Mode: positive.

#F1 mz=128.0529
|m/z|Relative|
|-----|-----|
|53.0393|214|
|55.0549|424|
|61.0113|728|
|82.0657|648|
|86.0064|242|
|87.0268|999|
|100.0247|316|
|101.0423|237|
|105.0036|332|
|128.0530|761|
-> Best ion formula, uncertain: C6H10NS+. Elutes at 5.4 min.
Peak formulas, by exact mass: 53.0393 C4H5+ (C2H5NS lost) | 55.0549 C4H7+ (C2H3NS lost) | 61.0113 C2H5S+ (C4H5N lost) | 82.0657 C5H8N+ (CH2S lost) | 86.0064 C3H4NS+ (C3H6 lost) | 87.0268 C4H7S+ (C2H3N lost) | 101.0423 C5H9S+ (HCN lost) | 128.0530 precursor

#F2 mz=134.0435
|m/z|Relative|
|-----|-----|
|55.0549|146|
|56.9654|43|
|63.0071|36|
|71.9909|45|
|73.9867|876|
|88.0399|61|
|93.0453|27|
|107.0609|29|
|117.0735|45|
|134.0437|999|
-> By mass alone: 88.0399 C3H6NO2+. Formula: undetermined. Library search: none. Elutes at 5.4 min.

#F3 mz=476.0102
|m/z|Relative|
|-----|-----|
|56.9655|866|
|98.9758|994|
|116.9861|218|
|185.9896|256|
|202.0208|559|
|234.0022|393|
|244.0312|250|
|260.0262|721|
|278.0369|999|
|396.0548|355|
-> Tentatively Glucoraphanin, C[S+]([O-])CCCCC(=NOS(=O)(=O)O)SC1OC(CO)C(O)C(O)C1O or a related isomer (C12H23NO10S3, [M+K]+). Elutes at 5.4 min.
Peak formulas, by exact mass: 98.9758 H3O4S+ | 260.0262 C6H14NO6S2+ | 278.0369 C6H16NO7S2+ | 396.0548 C12H23KNO7S2+ (SO3 lost)
Candidates for C12H23NO10S3 [M+K]+, with the chance of each: 14% Glucoraphanin, C[S+]([O-])CCCCC(=NOS(=O)(=O)O)SC1OC(CO)C(O)C(O)C1O | 86% something else

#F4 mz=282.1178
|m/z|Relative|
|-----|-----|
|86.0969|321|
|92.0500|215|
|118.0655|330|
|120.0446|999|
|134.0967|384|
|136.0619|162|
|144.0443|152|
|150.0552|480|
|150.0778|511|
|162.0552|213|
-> Neutral losses: C6H10O4 to 136.0619. By mass alone: 134.0967 C9H12N+, 118.0655 C8H8N+, 92.0500 C6H6N+, 86.0969 C5H12N+. Commonly read as 86.0969 (leucine or isoleucine immonium), though other structures fit. Formula: undetermined. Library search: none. Elutes at 5.4 min.

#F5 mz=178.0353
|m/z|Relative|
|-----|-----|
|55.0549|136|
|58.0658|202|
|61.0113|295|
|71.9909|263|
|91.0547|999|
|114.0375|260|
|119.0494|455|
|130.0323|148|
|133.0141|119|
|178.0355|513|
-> Composition C6H12NOS2+; not identified further. This scan alone may not settle the call. Elutes at 5.4 min.
Peak formulas, by exact mass: 55.0549 C4H7+ | 58.0658 C3H8N+ | 61.0113 C2H5S+ | 71.9909 C2H2NS+ | 114.0375 C5H8NS+ (CH4OS lost) | 130.0323 C5H8NOS+ (CH4S lost) | 133.0141 C5H9S2+ (CH3NO lost) | 178.0355 precursor
Candidates for C6H11NOS2 [M+H]+, with the chance of each: 18% sulforaphane, C[S+]([O-])CCCCN=C=S | 82% something else

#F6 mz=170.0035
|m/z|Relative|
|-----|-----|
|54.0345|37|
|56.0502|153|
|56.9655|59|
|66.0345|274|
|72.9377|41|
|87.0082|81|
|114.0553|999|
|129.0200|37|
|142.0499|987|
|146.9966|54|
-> By mass alone: 66.0345 C4H4N+. Formula: undetermined. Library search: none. Elutes at 5.5 min.

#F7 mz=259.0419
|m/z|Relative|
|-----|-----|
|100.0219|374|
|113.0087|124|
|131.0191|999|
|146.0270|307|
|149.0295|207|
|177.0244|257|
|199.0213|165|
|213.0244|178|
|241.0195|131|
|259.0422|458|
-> Ion C8H12NaO8+, likely [M+Na]+ of C8H12O8; structure open. Elutes at 5.5 min.

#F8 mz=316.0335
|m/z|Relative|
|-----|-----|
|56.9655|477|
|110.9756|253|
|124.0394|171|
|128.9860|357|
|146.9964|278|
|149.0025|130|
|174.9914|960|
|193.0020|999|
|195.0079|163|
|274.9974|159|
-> Probably not a sample metabolite as such: calcium adduct ion, CaC10H14NO8+. Elutes at 5.5 min.

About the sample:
Source: Arabidopsis thaliana
Acquired on: Q Exactive
Study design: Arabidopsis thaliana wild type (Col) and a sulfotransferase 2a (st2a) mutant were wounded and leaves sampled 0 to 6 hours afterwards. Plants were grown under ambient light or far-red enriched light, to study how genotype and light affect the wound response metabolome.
Genotype: sulfotransferase 2a mutant
Treatment: wounding
Setting: far-red enriched light
Method: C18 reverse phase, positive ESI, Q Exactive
Extract: methanol-water (1:1)
Time: 1 h after wounding
Material: leaves
Project: Athaliana WT mutant 0-6h positive mode
